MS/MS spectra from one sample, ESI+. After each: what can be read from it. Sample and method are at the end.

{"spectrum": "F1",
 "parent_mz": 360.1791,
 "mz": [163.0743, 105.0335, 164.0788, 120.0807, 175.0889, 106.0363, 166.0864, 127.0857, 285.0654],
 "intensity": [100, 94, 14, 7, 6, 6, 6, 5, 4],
 "ion": ["C10H11O2+", "C7H5O+", "", "", "", "", "C9H12NO2+", "", ""]}
Annotation: Tentatively Di(propylene glycol) dibenzoate, CC(COCC(C)OC(=O)c1ccccc1)OC(=O)c1ccccc1 (C20H22O5, [M+NH4]+). Class: Benzene and substituted derivatives. RT = 0.6 min.
Ranked candidates for C20H22O5 [M+NH4]+: Di(propylene glycol) dibenzoate, CC(COCC(C)OC(=O)c1ccccc1)OC(=O)c1ccccc1 0.62 | 2-(2-benzoyloxypropoxy)propyl benzoate, CC(COC(=O)c1ccccc1)OCC(C)OC(=O)c1ccccc1 0.14 | 2-(1-benzoyloxypropan-2-yloxy)propyl benzoate, CC(COC(=O)c1ccccc1)OC(C)COC(=O)c1ccccc1 0.06 | 3-(3-benzoyloxypropoxy)propyl benzoate, O=C(OCCCOCCCOC(=O)c1ccccc1)c1ccccc1 0.04 | other 0.14

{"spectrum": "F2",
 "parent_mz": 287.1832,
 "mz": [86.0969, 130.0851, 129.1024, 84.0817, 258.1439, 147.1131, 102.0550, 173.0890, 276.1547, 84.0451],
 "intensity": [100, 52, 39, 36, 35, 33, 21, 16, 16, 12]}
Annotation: Ion formula probably C13H24N3O4+. What was isolated is the M+1 isotope of that ion. RT = 0.6 min

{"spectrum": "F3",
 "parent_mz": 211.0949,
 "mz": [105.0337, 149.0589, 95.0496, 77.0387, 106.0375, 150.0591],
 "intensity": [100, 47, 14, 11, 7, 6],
 "ion": ["C7H5O+ benzoyl", "C9H9O2+ (piece *CCOC(=O)c1ccccc1)", "C6H7O+", "C6H5+ phenyl", "", ""]}
Annotation: Likely 2-(2-Hydroxyethoxy)ethyl benzoate, O=C(OCCOCCO)c1ccccc1 (C11H14O4, [M+H]+). Class: Benzene and substituted derivatives. RT = 0.7 min.
Ranked candidates for C11H14O4 [M+H]+: 2-(2-Hydroxyethoxy)ethyl benzoate, O=C(OCCOCCO)c1ccccc1 0.75 | other 0.25

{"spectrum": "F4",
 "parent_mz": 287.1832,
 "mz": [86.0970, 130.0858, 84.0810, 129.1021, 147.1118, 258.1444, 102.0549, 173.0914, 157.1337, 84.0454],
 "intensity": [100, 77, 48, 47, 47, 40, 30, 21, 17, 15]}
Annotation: Ion formula probably C13H24N3O4+. What was isolated is the M+1 isotope of that ion. RT = 0.7 min

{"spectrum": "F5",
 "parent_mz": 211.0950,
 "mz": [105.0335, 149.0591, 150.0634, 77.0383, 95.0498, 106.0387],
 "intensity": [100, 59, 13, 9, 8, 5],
 "ion": ["C7H5O+ benzoyl", "C9H9O2+ (piece *CCOC(=O)c1ccccc1)", "", "C6H5+ phenyl", "C6H7O+", ""]}
Annotation: Likely 2-(2-Hydroxyethoxy)ethyl benzoate, O=C(OCCOCCO)c1ccccc1 (C11H14O4, [M+H]+). Class: Benzene and substituted derivatives. RT = 0.7 min.
Ranked candidates for C11H14O4 [M+H]+: 2-(2-Hydroxyethoxy)ethyl benzoate, O=C(OCCOCCO)c1ccccc1 0.75 | other 0.25

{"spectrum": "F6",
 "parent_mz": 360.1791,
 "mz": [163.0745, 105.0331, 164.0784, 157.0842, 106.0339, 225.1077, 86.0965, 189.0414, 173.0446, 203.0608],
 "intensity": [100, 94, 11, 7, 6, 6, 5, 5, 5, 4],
 "ion": ["C10H11O2+", "C7H5O+", "", "", "", "", "", "", "C7H9O5+", ""]}
Annotation: Tentatively Di(propylene glycol) dibenzoate, CC(COCC(C)OC(=O)c1ccccc1)OC(=O)c1ccccc1 (C20H22O5, [M+NH4]+). Class: Benzene and substituted derivatives. RT = 0.7 min.
Ranked candidates for C20H22O5 [M+NH4]+: Di(propylene glycol) dibenzoate, CC(COCC(C)OC(=O)c1ccccc1)OC(=O)c1ccccc1 0.61 | 2-(2-benzoyloxypropoxy)propyl benzoate, CC(COC(=O)c1ccccc1)OCC(C)OC(=O)c1ccccc1 0.14 | 2-(1-benzoyloxypropan-2-yloxy)propyl benzoate, CC(COC(=O)c1ccccc1)OC(C)COC(=O)c1ccccc1 0.06 | 3-(3-benzoyloxypropoxy)propyl benzoate, O=C(OCCCOCCCOC(=O)c1ccccc1)c1ccccc1 0.04 | other 0.15

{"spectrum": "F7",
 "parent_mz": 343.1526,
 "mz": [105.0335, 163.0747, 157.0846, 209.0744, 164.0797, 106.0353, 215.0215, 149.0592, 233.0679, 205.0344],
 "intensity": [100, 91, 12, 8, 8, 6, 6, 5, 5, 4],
 "ion": ["C7H5O+", "C10H11O2+", "C8H13O3+", "", "", "", "", "C9H9O2+", "", ""]}
Annotation: Tentatively Di(propylene glycol) dibenzoate, CC(COCC(C)OC(=O)c1ccccc1)OC(=O)c1ccccc1 or a related isomer (C20H22O5, [M+H]+). This scan alone may not settle the call. RT = 0.8 min.
Ranked candidates for C20H22O5 [M+H]+: Di(propylene glycol) dibenzoate, CC(COCC(C)OC(=O)c1ccccc1)OC(=O)c1ccccc1 0.35 | 2-(2-benzoyloxypropoxy)propyl benzoate, CC(COC(=O)c1ccccc1)OCC(C)OC(=O)c1ccccc1 0.20 | 3-(3-benzoyloxypropoxy)propyl benzoate, O=C(OCCCOCCCOC(=O)c1ccccc1)c1ccccc1 0.10 | 3-(2-benzoyloxypropoxy)propyl benzoate, CC(COCCCOC(=O)c1ccccc1)OC(=O)c1ccccc1 0.03 | other 0.32

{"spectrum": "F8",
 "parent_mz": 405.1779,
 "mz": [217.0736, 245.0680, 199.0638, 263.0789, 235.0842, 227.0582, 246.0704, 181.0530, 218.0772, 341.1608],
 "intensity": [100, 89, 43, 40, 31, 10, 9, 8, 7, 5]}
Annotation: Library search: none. Tentative formulas, best first: C19H25N4O6+ (score 0.23, explains 98%). RT = 1.0 min

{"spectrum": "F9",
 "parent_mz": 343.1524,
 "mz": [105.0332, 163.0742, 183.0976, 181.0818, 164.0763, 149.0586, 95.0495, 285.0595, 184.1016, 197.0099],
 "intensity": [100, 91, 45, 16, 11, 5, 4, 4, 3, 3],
 "ion": ["C7H5O+", "C10H11O2+", "", "", "", "C9H9O2+", "C6H7O+", "", "", ""]}
Annotation: Tentatively Di(propylene glycol) dibenzoate, CC(COCC(C)OC(=O)c1ccccc1)OC(=O)c1ccccc1 or a related isomer (C20H22O5, [M+H]+). RT = 1.1 min.
Ranked candidates for C20H22O5 [M+H]+: Di(propylene glycol) dibenzoate, CC(COCC(C)OC(=O)c1ccccc1)OC(=O)c1ccccc1 0.31 | 2-(2-benzoyloxypropoxy)propyl benzoate, CC(COC(=O)c1ccccc1)OCC(C)OC(=O)c1ccccc1 0.20 | 3-(3-benzoyloxypropoxy)propyl benzoate, O=C(OCCCOCCCOC(=O)c1ccccc1)c1ccccc1 0.10 | 3-(2-benzoyloxypropoxy)propyl benzoate, CC(COCCCOC(=O)c1ccccc1)OC(=O)c1ccccc1 0.04 | other 0.35

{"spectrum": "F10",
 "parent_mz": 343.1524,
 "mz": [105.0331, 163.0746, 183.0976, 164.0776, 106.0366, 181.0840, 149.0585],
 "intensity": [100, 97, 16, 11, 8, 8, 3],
 "ion": ["C7H5O+", "C10H11O2+", "", "", "", "", ""]}
Annotation: Tentatively Di(propylene glycol) dibenzoate, CC(COCC(C)OC(=O)c1ccccc1)OC(=O)c1ccccc1 (C20H22O5, [M+H]+). Class: Benzene and substituted derivatives. RT = 1.2 min.
Ranked candidates for C20H22O5 [M+H]+: Di(propylene glycol) dibenzoate, CC(COCC(C)OC(=O)c1ccccc1)OC(=O)c1ccccc1 0.60 | 2-(2-benzoyloxypropoxy)propyl benzoate, CC(COC(=O)c1ccccc1)OCC(C)OC(=O)c1ccccc1 0.11 | 3-(3-benzoyloxypropoxy)propyl benzoate, O=C(OCCCOCCCOC(=O)c1ccccc1)c1ccccc1 0.10 | 2-(1-benzoyloxypropan-2-yloxy)propyl benzoate, CC(COC(=O)c1ccccc1)OC(C)COC(=O)c1ccccc1 0.09 | other 0.10

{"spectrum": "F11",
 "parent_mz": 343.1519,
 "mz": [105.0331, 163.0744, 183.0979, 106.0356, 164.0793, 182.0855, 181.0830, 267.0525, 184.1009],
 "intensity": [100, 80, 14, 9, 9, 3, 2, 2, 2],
 "ion": ["C7H5O+", "C10H11O2+", "", "", "", "", "", "", ""]}
Annotation: Tentatively Di(propylene glycol) dibenzoate, CC(COCC(C)OC(=O)c1ccccc1)OC(=O)c1ccccc1 (C20H22O5, [M+H]+). Class: Benzene and substituted derivatives. RT = 1.2 min.
Ranked candidates for C20H22O5 [M+H]+: Di(propylene glycol) dibenzoate, CC(COCC(C)OC(=O)c1ccccc1)OC(=O)c1ccccc1 0.60 | 2-(2-benzoyloxypropoxy)propyl benzoate, CC(COC(=O)c1ccccc1)OCC(C)OC(=O)c1ccccc1 0.11 | 3-(3-benzoyloxypropoxy)propyl benzoate, O=C(OCCCOCCCOC(=O)c1ccccc1)c1ccccc1 0.10 | 2-(1-benzoyloxypropan-2-yloxy)propyl benzoate, CC(COC(=O)c1ccccc1)OC(C)COC(=O)c1ccccc1 0.09 | other 0.10

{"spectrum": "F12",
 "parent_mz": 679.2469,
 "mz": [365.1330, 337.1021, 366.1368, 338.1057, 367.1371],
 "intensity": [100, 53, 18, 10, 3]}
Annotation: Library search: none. Tentative formulas, best first: C29H43O18+ (score 0.40, explains 100%). RT = 1.4 min

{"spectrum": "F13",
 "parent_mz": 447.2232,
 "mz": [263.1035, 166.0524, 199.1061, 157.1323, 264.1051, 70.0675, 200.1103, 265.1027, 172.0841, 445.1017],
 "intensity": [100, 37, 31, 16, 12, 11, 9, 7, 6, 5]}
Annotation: Likely magnesium adduct ion: MgC15H36N4O8Na+. RT = 1.5 min

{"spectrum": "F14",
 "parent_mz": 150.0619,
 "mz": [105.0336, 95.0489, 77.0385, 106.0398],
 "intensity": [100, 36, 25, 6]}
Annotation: Ion formula C9H9O2+; adduct and structure open. What was isolated is the M+1 isotope of that ion. RT = 1.7 min

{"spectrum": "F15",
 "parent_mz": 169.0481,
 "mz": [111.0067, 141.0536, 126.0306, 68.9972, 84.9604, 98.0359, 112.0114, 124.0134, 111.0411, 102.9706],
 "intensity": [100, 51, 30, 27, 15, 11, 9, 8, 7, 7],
 "ion": ["C5H3O3+ (loss of C3H6O)", "C7H9O3+ (loss of CO)", "", "C3HO2+", "", "", "", "", "", ""]}
Annotation: Tentatively 2,6-Dimethoxyquinone, COC1=CC(=O)C=C(OC)C1=O (C8H8O4, [M+H]+). Class: Organooxygen compounds. RT = 1.7 min.
Ranked candidates for C8H8O4 [M+H]+: 2,6-Dimethoxyquinone, COC1=CC(=O)C=C(OC)C1=O 0.60 | 2,5-Dimethoxy-1,4-benzoquinone, COC1=CC(=O)C(OC)=CC1=O 0.14 | 4,5-dimethoxycyclohexa-3,5-diene-1,2-dione, COC1=CC(=O)C(=O)C=C1OC 0.05 | 3,5-dimethoxycyclohexa-3,5-diene-1,2-dione, COC1=CC(=O)C(=O)C(OC)=C1 0.04 | other 0.17

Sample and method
Source: Homo sapiens
Mass spectrometer: maXis
Preparation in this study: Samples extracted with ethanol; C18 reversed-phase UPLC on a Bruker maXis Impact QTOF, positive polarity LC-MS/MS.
Clinical group: healthy late preterm infant
Method: C18 RP-UPLC maXis Impact positive mode
Material: oral cavity swab
Repository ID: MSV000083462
